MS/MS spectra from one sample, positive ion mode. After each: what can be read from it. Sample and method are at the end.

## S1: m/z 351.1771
70.065(47) <C4H8N+>
81.034(131) <C5H5O+>
86.096(44) <C5H12N+>
91.888(50)
91.890(58)
97.047(31)
98.969(38)
109.029(290) <C6H5O2+>
110.032(43)
120.081(57) <C8H10N+>
133.074(35)
138.056(33)
150.055(999) <C8H8NO2+>
151.053(37)
151.059(115)
168.065(55) <C8H10NO3+ (loss of C6H17NO5)>
189.122(36)
210.077(207)
288.108(75) <C12H18NO7+ (loss of C2H9NO)>
313.288(42)
330.855(39)
Call: Likely formula C14H26N2O8 ([M+H]+, ion C14H27N2O8+). Likely class: Carboxylic acids and derivatives. This scan alone may not settle the call. Confidence 0.88. Elutes at 48 s.

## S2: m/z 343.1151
54.892(67)
70.066(82)
89.060(151) <C4H9O2+>
108.940(71)
133.087(100) <C6H13O3+>
196.867(74)
307.666(86)
325.104(970) <C17H18NaO5+ (loss of H2O)>
326.110(80)
343.116(999) <C17H20NaO6+ precursor>
Call: Tentative composition C17H20NaO6+. Confidence 0.71. Elutes at 80 s.

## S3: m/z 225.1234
50.909(30)
84.081(123) <C5H10N+ (loss of C6H7NO3)>
87.044(33)
89.117(35)
90.977(347)
93.070(131) <C7H9+ (loss of C4H8N2O3)>
97.065(40)
99.044(34)
100.112(330) <C6H14N+ (loss of C5H3NO3)>
107.086(35)
126.056(45) <C6H8NO2+ (loss of C5H9NO)>
130.087(75) <C6H12NO2+ (loss of C5H5NO)>
134.097(784) <C9H12N+ (loss of C2H5NO3)>
135.100(86)
135.118(45) <C10H15+ (loss of CH2N2O3)>
136.040(41) <C7H6NO2+ (loss of C4H11NO)>
136.076(69) <C8H10NO+ (loss of C3H7NO2)>
153.042(139) <C7H7NO3+•>
161.107(999) <C10H13N2+ (loss of CH2O2 + H2O)>
162.111(102)
165.091(51) <C10H13O2+ (loss of CH4N2O)>
179.118(66) <C10H15N2O+ (loss of CH2O2)>
179.892(40)
180.102(69) <C10H14NO2+ (loss of CH3NO)>
184.970(49)
194.998(42)
197.129(145) <C10H17N2O2+ (loss of CO)>
206.081(48)
209.165(117)
225.124(103) <C11H17N2O3+ precursor>
Call: Likely formula C11H16N2O3 ([M+H]+, ion C11H17N2O3+). Confidence 0.77. Elutes at 83 s.
Chance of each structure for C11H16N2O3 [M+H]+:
- 2-amino-6-(2-formylpyrrol-1-yl)hexanoic acid, NC(CCCCn1cccc1C=O)C(=O)O (0.30)
- O=CNC(CCCCn1cccc1)C(=O)O (in silico) (0.04)
- other (0.66)

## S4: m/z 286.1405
85.040(86) <C3H5N2O+>
86.097(999) <C5H12N+>
86.888(46)
97.967(39)
132.103(118) <C6H14NO2+ (loss of C6H6N2O3)>
155.045(219) <C6H7N2O3+ (loss of C6H13NO2)>
203.980(41)
208.884(114)
218.768(43)
226.894(101)
228.009(45)
228.034(53)
236.879(64)
264.873(123)
Call: Tentative composition C12H20N3O5+. This scan alone may not settle the call. Confidence 0.90. Elutes at 92 s.

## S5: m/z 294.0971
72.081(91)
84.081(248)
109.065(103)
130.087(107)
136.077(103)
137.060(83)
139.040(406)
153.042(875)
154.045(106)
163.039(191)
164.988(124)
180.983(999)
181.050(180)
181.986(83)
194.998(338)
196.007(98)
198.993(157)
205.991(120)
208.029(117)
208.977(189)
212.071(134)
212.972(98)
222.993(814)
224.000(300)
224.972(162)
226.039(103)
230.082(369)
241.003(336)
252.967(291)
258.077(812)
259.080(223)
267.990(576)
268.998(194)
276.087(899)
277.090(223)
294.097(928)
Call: Tentative composition C14H16NO6+. This scan alone may not settle the call. Some main peaks are unassigned, so the spectrum may be mixed. Elutes at 117 s.

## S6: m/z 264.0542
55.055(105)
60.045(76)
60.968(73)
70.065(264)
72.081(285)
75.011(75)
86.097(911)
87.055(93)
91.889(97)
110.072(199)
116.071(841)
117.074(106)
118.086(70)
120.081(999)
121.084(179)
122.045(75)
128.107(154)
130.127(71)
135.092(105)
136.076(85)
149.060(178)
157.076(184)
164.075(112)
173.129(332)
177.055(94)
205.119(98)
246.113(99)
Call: Tentative formulas, best first: C9H14NO6S+, score 0.43. Small ions: 157.076 C10H9N2+, 136.076 C8H10NO+, 128.107 C7H14NO+, 120.081 C8H10N+, 118.086 C5H12NO2+, 116.071 C5H10NO2+, 110.072 C5H8N3+, 86.097 C5H12N+, 72.081 C4H10N+, 70.065 C4H8N+, 60.045 C2H6NO+, 55.055 C4H7+. Elutes at 126 s.

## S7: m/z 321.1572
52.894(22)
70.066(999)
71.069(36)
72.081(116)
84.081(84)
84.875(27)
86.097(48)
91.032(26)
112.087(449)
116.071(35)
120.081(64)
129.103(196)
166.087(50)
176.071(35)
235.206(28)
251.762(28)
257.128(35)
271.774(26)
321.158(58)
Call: Tentative formulas, best first: C15H21N4O4+, score 0.09. Small ions: 129.103 C6H13N2O+, 120.081 C8H10N+, 112.087 C5H10N3+, 84.081 C5H10N+, 72.081 C4H10N+, 70.066 C4H8N+. Elutes at 145 s.

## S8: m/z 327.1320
66.023(43)
70.066(126) <C4H8N+>
72.081(79) <C4H10N+>
75.879(46)
80.059(40)
81.034(62) <C5H5O+>
85.029(52) <C4H5O2+>
86.097(51) <C5H12N+>
89.060(88)
91.888(60)
96.045(62) <C5H6NO+>
107.049(47) <C7H7O+>
117.055(70) <C5H9O3+>
123.045(72) <C7H7O2+>
133.086(68)
166.050(357) <C8H8NO3+ (loss of C8H12NNaO)>
180.066(225) <C9H10NO3+ (loss of C7H10NNaO)>
183.117(54) <C14H15+ (loss of C2H5N2NaO4)>
220.931(52)
327.132(999) <C16H20N2NaO4+ precursor>
Call: Tentative composition C16H20N2NaO4+. Confidence 0.65. Elutes at 157 s.

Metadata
Sample origin: Homo sapiens
Mass spectrometer: Q Exactive
Preparation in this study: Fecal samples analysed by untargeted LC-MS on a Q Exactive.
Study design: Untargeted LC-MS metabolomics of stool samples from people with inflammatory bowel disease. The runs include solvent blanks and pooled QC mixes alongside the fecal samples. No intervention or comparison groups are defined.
Clinical group: inflammatory bowel disease
Material: feces
Title: IBD Stool Samples Metabolomics
Keywords: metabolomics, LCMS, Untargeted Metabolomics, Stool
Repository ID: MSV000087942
